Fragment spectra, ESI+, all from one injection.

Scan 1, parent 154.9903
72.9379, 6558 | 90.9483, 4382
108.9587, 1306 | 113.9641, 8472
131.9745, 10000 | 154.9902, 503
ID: Reads as inorganic or metal-containing ion. Elutes at 9.8 min.

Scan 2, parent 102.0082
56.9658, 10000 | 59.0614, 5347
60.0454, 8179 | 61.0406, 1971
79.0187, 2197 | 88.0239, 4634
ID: Low-mass fragments fit 79.0187 C5H3O+. Elutes at 9.8 min.

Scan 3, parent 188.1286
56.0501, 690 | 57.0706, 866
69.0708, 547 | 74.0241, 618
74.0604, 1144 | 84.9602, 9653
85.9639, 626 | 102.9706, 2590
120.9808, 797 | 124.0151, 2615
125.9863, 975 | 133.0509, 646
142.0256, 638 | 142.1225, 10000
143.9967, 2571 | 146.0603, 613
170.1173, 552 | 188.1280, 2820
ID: Ion C9H18NO3+, likely [M+H]+ of C9H17NO3; structure open. Much of the strong signal is not assigned to this ion. Elutes at 9.8 min.

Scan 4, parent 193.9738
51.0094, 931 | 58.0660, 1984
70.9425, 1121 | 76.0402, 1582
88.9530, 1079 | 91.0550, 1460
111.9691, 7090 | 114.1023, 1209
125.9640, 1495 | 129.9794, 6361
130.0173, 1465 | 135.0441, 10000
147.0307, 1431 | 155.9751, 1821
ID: No confident match or formula. Elutes at 9.8 min.

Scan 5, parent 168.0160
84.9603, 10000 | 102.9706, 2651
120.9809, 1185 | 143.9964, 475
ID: Reads as inorganic or metal-containing ion. Elutes at 10.0 min.

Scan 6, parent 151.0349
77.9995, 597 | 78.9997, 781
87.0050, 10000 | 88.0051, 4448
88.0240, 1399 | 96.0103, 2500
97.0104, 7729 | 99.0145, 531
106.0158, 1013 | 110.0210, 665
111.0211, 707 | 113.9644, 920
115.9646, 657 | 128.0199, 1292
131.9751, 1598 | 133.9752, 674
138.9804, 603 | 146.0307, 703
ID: Likely magnesium adduct ion: MgC5H7N2O2+. Elutes at 10.0 min.

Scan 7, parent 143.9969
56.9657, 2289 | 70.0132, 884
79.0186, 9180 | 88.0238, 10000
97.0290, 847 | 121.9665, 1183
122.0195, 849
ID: Low-mass fragments fit 97.0290 C5H5O2+, 79.0186 C5H3O+. Elutes at 10.0 min.

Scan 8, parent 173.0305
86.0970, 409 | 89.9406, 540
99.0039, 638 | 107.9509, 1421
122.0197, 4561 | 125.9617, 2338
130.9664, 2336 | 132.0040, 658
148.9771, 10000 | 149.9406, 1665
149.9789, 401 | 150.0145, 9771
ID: Reads as inorganic or metal-containing ion. Elutes at 10.0 min.

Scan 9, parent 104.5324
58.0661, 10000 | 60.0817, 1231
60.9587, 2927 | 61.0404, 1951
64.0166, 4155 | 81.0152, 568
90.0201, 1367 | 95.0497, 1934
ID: No annotation. Elutes at 10.0 min.

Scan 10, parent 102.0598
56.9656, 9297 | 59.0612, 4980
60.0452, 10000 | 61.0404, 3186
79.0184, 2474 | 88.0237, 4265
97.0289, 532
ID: No annotation. Elutes at 10.1 min.

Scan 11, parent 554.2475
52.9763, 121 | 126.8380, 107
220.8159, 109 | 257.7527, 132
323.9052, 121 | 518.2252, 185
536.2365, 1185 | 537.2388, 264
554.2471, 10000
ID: Tentative formulas, best first: C23H40NO14+ (41% of fragment height). Precursor loses H2O to 536.2365. Elutes at 10.1 min.

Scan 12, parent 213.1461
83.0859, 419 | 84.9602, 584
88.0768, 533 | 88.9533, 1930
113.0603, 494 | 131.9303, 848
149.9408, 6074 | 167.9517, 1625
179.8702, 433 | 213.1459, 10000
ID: No annotation. Elutes at 10.2 min.

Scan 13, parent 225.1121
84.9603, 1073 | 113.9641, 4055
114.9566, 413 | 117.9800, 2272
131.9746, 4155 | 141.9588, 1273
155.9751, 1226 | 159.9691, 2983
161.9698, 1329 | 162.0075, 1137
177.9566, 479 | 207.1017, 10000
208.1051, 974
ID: Ion C12H17O4+, likely [M+H]+ of C12H16O4; structure open. Much of the strong signal is not assigned to this ion. Elutes at 10.2 min.

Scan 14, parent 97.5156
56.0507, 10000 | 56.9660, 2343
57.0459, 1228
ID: No annotation. Elutes at 10.3 min.

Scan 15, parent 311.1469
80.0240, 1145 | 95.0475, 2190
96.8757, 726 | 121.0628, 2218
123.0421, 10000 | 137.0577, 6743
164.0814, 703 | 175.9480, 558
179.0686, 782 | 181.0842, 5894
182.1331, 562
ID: Tentative formulas, best first: C14H24NaO6+ (86% of fragment height). Low-mass fragments fit 80.0240 C3H2N3+. Elutes at 10.3 min.

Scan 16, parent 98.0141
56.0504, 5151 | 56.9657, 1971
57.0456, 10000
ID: No annotation. Elutes at 10.3 min.

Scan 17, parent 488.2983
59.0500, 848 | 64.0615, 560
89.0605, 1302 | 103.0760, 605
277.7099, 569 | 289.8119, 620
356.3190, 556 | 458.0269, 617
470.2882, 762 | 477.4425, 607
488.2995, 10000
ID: Ion formula probably C26H43NNaO6+. Elutes at 10.5 min.

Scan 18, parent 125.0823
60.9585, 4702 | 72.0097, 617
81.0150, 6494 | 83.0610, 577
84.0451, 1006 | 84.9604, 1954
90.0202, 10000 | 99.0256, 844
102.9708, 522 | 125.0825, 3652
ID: Ion formula probably C5H9N4+. The call may need more than this one scan. Much of the strong signal is not assigned to this ion. Elutes at 10.5 min.

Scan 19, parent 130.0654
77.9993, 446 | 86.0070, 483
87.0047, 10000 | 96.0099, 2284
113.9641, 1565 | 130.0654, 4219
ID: Ion formula probably C9H8N+. Possibly formed in the source. Much of the strong signal is not assigned to this ion. Elutes at 10.6 min.

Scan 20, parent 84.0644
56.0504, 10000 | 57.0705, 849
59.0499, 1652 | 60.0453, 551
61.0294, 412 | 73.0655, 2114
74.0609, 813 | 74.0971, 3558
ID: Not annotated. Elutes at 10.7 min.

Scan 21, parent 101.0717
56.9657, 2534 | 59.0612, 6440 "C2H7N2+ (C2H2O lost)"
60.0453, 10000 "C2H6NO+ (C2H3N lost)" | 61.0405, 1096
79.0186, 768 | 88.0238, 1193
ID: Ion formula probably C4H9N2O+. Elutes at 10.7 min.

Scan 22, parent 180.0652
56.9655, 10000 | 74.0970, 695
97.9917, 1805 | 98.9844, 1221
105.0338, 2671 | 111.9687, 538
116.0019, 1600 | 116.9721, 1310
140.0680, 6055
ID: The ion is C9H10NO3+. Much of the strong signal is not assigned to this ion. Elutes at 10.8 min.

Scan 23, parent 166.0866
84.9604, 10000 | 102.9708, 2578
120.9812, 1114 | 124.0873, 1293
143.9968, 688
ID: The ion is C9H12NO2+. Much of the strong signal is not assigned to this ion. Elutes at 11.0 min.

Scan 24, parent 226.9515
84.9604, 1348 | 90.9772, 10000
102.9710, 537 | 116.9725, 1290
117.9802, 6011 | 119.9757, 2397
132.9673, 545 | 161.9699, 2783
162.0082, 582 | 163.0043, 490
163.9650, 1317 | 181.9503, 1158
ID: Reads as inorganic or metal-containing ion. Elutes at 11.0 min.

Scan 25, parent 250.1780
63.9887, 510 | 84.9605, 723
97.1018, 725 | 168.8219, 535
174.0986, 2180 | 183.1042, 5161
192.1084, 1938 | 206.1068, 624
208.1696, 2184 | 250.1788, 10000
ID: The ion is C13H25NNaO2+. This ion alone may not settle the call. Elutes at 11.3 min.

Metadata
Organism or sample type: Equus caballus
Sample metadata: material: blood plasma; method: dd-MS2 acquisition
Data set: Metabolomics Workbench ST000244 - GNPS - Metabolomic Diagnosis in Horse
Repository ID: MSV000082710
